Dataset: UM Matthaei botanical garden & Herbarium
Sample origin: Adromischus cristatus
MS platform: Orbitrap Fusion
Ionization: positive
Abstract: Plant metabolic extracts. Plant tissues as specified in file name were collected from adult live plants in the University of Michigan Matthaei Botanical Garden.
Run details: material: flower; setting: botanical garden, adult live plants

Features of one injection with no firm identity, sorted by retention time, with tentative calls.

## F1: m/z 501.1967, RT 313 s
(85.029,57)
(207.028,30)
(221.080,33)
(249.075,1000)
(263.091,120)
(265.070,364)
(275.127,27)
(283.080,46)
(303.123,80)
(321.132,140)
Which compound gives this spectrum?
C23H33O12+; most likely C23H32O12 as [M+H]+. No structure assigned.
Assigned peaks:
  303.123 C17H19O5+ loss of C6H14O7
  265.070 C13H13O6+
  263.091 C14H15O5+
  249.075 C13H13O5+
  85.029 C4H5O2+

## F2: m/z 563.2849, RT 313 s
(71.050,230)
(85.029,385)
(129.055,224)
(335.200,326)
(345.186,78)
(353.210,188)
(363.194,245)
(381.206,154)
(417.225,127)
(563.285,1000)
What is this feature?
[M+H]+ of C30H42O10; a weak lead is CC1OC(OC2CCC3(C=O)C4CCC5(C)C(c6ccc(=O)oc6)CCC5(O)C4CCC3(O)C2)C(O)C(O)C1O or something close to it.
Structure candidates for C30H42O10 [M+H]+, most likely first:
  35% CC1OC(OC2CCC3(C=O)C4CCC5(C)C(c6ccc(=O)oc6)CCC5(O)C4CCC3(O)C2)C(O)C(O)C1O
  65% other
Assigned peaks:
  563.285 precursor
  381.206 C24H29O4+ loss of C6H14O6
  335.200 C23H27O2+
  129.055 C6H9O3+
  85.029 C4H5O2+
  71.050 C4H7O+

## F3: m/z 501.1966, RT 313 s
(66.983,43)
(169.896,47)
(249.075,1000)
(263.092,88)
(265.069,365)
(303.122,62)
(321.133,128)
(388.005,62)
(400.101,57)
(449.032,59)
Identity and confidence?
C23H33O12+; most likely C23H32O12 as [M+H]+. No structure assigned.
Assigned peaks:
  321.133 C17H21O6+ loss of C6H12O6
  303.122 C17H19O5+ loss of C6H14O7
  263.092 C14H15O5+
  249.075 C13H13O5+

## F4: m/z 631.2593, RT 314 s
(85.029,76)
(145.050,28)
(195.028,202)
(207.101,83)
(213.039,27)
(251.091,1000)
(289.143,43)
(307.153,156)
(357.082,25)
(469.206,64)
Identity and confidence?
C29H43O15+; most likely C29H42O15 as [M+H]+. No structure assigned.
Assigned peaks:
  469.206 C23H33O10+ loss of C6H10O5
  307.153 C17H23O5+
  289.143 C17H21O4+
  251.091 C13H15O5+
  207.101 C12H15O3+
  195.028 C9H7O5+
  85.029 C4H5O2+

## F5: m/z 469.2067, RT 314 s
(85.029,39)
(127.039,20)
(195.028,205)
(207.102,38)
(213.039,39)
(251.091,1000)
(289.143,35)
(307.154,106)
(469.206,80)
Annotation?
Best ion formula, uncertain: C23H33O10+.
Assigned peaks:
  469.206 precursor
  307.154 C17H23O5+ loss of C6H10O5
  251.091 C13H15O5+
  195.028 C9H7O5+

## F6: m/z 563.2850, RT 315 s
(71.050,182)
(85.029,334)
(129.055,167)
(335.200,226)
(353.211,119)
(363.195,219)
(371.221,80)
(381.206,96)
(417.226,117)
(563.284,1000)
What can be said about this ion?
[M+H]+ of C30H42O10; a weak lead is CC1OC(OC2CCC3(C=O)C4CCC5(C)C(c6ccc(=O)oc6)CCC5(O)C4CCC3(O)C2)C(O)C(O)C1O or something close to it. Class: Steroids and steroid derivatives.
Structure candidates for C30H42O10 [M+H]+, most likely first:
  35% CC1OC(OC2CCC3(C=O)C4CCC5(C)C(c6ccc(=O)oc6)CCC5(O)C4CCC3(O)C2)C(O)C(O)C1O
  65% other
Assigned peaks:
  563.284 precursor
  381.206 C24H29O4+ loss of C6H14O6
  371.221 C23H31O4+ loss of C7H12O6
  353.211 C23H29O3+
  335.200 C23H27O2+
  129.055 C6H9O3+
  85.029 C4H5O2+
  71.050 C4H7O+

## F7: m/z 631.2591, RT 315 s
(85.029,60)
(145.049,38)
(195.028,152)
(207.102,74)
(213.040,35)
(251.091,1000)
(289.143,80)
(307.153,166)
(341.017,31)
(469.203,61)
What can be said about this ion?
C29H43O15+; most likely C29H42O15 as [M+H]+. No structure assigned.
Assigned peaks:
  307.153 C17H23O5+
  289.143 C17H21O4+
  251.091 C13H15O5+
  207.102 C12H15O3+
  195.028 C9H7O5+
  85.029 C4H5O2+

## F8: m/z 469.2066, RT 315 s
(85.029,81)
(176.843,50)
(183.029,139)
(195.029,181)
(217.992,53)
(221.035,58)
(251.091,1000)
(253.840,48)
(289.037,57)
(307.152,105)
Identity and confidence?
Best ion formula, uncertain: C23H33O10+.
Assigned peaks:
  251.091 C13H15O5+
  195.029 C9H7O5+
  183.029 C8H7O5+
  85.029 C4H5O2+

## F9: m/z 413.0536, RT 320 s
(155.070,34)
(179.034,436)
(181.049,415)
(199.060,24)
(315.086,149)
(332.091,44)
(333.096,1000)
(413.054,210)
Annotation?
Candidate ion formulas, none certain: C17H17O10S+, score 0.86. Top candidate: [M+H]+ of C17H16O10S. If C17H17O10S+: fragments: 333.096 C17H17O7+, 315.086 C17H15O6+, 181.049 C9H9O4+, 179.034 C9H7O4+. Losses from the precursor: SO3 to 333.096.

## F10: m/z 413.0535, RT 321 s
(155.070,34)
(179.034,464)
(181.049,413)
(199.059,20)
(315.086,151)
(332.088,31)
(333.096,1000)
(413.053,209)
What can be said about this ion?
Candidate ion formulas, none certain: C17H17O10S+, score 0.52. Top candidate: [M+H]+ of C17H16O10S. If C17H17O10S+: peaks explained: 333.096 C17H17O7+, 315.086 C17H15O6+, 181.049 C9H9O4+, 179.034 C9H7O4+. Losses from the precursor: SO3 to 333.096.

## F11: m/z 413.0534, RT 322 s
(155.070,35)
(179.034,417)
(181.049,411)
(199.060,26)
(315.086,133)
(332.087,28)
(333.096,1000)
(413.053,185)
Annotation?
Candidate ion formulas, none certain: C17H17O10S+, score 0.71. Top candidate: [M+H]+ of C17H16O10S. If C17H17O10S+: fragments: 333.096 C17H17O7+, 315.086 C17H15O6+, 181.049 C9H9O4+, 179.034 C9H7O4+. Losses from the precursor: SO3 to 333.096.

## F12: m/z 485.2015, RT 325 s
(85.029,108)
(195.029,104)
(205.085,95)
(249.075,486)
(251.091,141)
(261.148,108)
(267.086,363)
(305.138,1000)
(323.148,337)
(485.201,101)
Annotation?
Best ion formula, uncertain: C23H33O11+.
Assigned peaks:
  485.201 precursor
  323.148 C17H23O6+ loss of C6H10O5
  305.138 C17H21O5+ loss of C6H12O6
  267.086 C13H15O6+
  261.148 C16H21O3+
  251.091 C13H15O5+
  249.075 C13H13O5+
  205.085 C12H13O3+
  195.029 C9H7O5+
  85.029 C4H5O2+

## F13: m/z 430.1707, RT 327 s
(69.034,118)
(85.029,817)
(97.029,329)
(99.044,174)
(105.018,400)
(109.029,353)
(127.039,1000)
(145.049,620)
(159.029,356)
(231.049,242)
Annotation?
[M+NH4]+ of C19H24O10; a weak lead is C=CCc1ccc(OC2OC(COC(=O)CC(=O)O)C(O)C(O)C2O)c(OC)c1 or something close to it.
Structure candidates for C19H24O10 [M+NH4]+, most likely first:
  26% C=CCc1ccc(OC2OC(COC(=O)CC(=O)O)C(O)C(O)C2O)c(OC)c1
  74% other
Assigned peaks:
  231.049 C9H11O7+ loss of C10H17NO3
  159.029 C6H7O5+
  145.049 C6H9O4+
  127.039 C6H7O3+
  109.029 C6H5O2+
  105.018 C3H5O4+
  99.044 C5H7O2+
  97.029 C5H5O2+
  85.029 C4H5O2+
  69.034 C4H5O+

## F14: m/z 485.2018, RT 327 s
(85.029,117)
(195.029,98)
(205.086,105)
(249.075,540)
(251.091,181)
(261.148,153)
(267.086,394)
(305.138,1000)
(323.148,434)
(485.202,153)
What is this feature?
Best ion formula, uncertain: C23H33O11+.
Assigned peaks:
  485.202 precursor
  323.148 C17H23O6+ loss of C6H10O5
  305.138 C17H21O5+ loss of C6H12O6
  267.086 C13H15O6+
  261.148 C16H21O3+
  251.091 C13H15O5+
  249.075 C13H13O5+
  205.086 C12H13O3+
  195.029 C9H7O5+
  85.029 C4H5O2+

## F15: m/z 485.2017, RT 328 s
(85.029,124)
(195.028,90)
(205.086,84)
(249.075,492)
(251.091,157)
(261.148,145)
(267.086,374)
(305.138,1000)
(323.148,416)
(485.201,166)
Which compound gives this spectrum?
Best ion formula, uncertain: C23H33O11+.
Assigned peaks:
  485.201 precursor
  323.148 C17H23O6+ loss of C6H10O5
  305.138 C17H21O5+ loss of C6H12O6
  267.086 C13H15O6+
  261.148 C16H21O3+
  251.091 C13H15O5+
  249.075 C13H13O5+
  205.086 C12H13O3+
  195.028 C9H7O5+
  85.029 C4H5O2+

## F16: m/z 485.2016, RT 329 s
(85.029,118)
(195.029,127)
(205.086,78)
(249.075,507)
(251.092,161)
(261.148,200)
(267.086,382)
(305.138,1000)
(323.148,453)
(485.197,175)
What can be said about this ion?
Best ion formula, uncertain: C23H33O11+.
Assigned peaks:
  485.197 precursor
  323.148 C17H23O6+ loss of C6H10O5
  305.138 C17H21O5+ loss of C6H12O6
  267.086 C13H15O6+
  261.148 C16H21O3+
  251.092 C13H15O5+
  249.075 C13H13O5+
  205.086 C12H13O3+
  195.029 C9H7O5+
  85.029 C4H5O2+

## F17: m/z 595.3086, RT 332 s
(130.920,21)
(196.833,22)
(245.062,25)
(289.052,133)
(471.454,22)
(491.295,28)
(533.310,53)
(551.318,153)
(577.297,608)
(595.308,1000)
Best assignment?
C29H48NaO11+; most likely C29H48O11 as [M+Na]+. No structure assigned. Class: Prenol lipids. Another ion of the same compound would help confirm this.
Assigned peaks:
  595.308 precursor
  577.297 C29H46NaO10+ loss of H2O
  551.318 C28H48NaO9+ loss of CO2
  533.310 C28H46NaO8+ loss of CH2O3
  289.052 C9H14NaO9+

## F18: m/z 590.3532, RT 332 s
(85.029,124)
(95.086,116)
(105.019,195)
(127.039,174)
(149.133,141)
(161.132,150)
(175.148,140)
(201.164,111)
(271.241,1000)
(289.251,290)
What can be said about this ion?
C29H52NO11+; most likely C29H48O11 as [M+NH4]+. No structure assigned. Class: Prenol lipids.
Assigned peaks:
  271.241 C20H31+
  201.164 C15H21+
  175.148 C13H19+
  161.132 C12H17+
  149.133 C11H17+
  127.039 C6H7O3+
  105.019 C3H5O4+
  95.086 C7H11+
  85.029 C4H5O2+

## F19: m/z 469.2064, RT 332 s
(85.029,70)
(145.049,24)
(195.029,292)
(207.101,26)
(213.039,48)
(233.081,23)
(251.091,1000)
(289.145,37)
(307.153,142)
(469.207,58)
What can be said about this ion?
Best ion formula, uncertain: C23H33O10+.
Assigned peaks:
  469.207 precursor
  251.091 C13H15O5+
  213.039 C9H9O6+
  195.029 C9H7O5+
  85.029 C4H5O2+

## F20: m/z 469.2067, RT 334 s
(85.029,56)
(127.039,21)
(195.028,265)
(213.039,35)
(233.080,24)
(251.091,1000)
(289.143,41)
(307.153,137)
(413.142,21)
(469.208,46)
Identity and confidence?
Best ion formula, uncertain: C23H33O10+.
Assigned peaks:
  469.208 precursor
  307.153 C17H23O5+ loss of C6H10O5
  289.143 C17H21O4+ loss of C6H12O6
  251.091 C13H15O5+
  195.028 C9H7O5+
  85.029 C4H5O2+

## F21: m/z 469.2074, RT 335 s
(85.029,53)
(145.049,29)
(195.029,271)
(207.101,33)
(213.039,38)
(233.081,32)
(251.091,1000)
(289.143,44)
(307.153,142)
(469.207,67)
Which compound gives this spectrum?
Best ion formula, uncertain: C23H33O10+.
Assigned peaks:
  469.207 precursor
  307.153 C17H23O5+ loss of C6H10O5
  289.143 C17H21O4+ loss of C6H12O6
  251.091 C13H15O5+
  195.029 C9H7O5+
  85.029 C4H5O2+

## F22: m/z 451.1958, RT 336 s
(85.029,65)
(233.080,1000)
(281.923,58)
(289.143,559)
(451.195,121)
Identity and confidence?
Best ion formula, uncertain: C23H31O9+.
Assigned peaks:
  451.195 precursor
  289.143 C17H21O4+ loss of C6H10O5
  233.080 C13H13O4+
  85.029 C4H5O2+

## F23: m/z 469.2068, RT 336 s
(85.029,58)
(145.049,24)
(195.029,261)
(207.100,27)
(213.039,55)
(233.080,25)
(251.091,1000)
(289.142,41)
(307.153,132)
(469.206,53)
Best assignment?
Best ion formula, uncertain: C23H33O10+.
Assigned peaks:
  469.206 precursor
  307.153 C17H23O5+ loss of C6H10O5
  251.091 C13H15O5+
  213.039 C9H9O6+
  195.029 C9H7O5+
  85.029 C4H5O2+

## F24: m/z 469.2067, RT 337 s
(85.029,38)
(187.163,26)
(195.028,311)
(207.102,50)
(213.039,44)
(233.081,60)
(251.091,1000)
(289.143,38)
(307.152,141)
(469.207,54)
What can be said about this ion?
Best ion formula, uncertain: C23H33O10+.
Assigned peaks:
  469.207 precursor
  251.091 C13H15O5+
  233.081 C13H13O4+
  213.039 C9H9O6+
  207.102 C12H15O3+
  195.028 C9H7O5+

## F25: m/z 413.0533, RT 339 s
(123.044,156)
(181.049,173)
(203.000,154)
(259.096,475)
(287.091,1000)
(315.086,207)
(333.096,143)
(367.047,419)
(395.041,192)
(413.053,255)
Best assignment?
Losses from the precursor: SO3 to 333.096. Small ions: 123.044 C7H7O2+.

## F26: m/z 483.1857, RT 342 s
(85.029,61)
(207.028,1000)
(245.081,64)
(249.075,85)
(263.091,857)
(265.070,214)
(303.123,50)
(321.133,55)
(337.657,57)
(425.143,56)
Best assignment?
Best ion formula, uncertain: C23H31O11+. A better scan would help confirm this.
Assigned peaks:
  321.133 C17H21O6+ loss of C6H10O5
  303.123 C17H19O5+ loss of C6H12O6
  265.070 C13H13O6+
  263.091 C14H15O5+
  249.075 C13H13O5+
  245.081 C14H13O4+
  207.028 C10H7O5+
  85.029 C4H5O2+

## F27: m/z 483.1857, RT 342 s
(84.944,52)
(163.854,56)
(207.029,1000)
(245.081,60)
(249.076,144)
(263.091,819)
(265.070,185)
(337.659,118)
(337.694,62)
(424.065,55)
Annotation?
Best ion formula, uncertain: C23H31O11+. A better scan would help confirm this.
Assigned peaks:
  265.070 C13H13O6+
  263.091 C14H15O5+
  249.076 C13H13O5+
  245.081 C14H13O4+
  207.029 C10H7O5+

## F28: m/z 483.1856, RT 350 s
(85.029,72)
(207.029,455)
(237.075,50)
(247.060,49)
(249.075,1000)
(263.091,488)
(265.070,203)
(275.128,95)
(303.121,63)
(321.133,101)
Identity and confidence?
Best ion formula, uncertain: C23H31O11+.
Assigned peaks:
  321.133 C17H21O6+ loss of C6H10O5
  275.128 C16H19O4+
  265.070 C13H13O6+
  263.091 C14H15O5+
  249.075 C13H13O5+
  247.060 C13H11O5+
  207.029 C10H7O5+
  85.029 C4H5O2+

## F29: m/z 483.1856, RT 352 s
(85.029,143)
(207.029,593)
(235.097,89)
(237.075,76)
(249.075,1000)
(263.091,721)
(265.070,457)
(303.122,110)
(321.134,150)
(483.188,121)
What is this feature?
Best ion formula, uncertain: C23H31O11+.
Assigned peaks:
  483.188 precursor
  321.134 C17H21O6+ loss of C6H10O5
  303.122 C17H19O5+ loss of C6H12O6
  265.070 C13H13O6+
  263.091 C14H15O5+
  249.075 C13H13O5+
  237.075 C12H13O5+
  235.097 C13H15O4+
  207.029 C10H7O5+
  85.029 C4H5O2+

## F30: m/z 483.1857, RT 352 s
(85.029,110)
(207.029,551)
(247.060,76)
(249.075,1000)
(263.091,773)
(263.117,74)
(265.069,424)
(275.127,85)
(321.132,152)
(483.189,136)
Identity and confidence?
Best ion formula, uncertain: C23H31O11+.
Assigned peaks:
  483.189 precursor
  321.132 C17H21O6+ loss of C6H10O5
  263.091 C14H15O5+
  249.075 C13H13O5+
  247.060 C13H11O5+
  207.029 C10H7O5+
  85.029 C4H5O2+
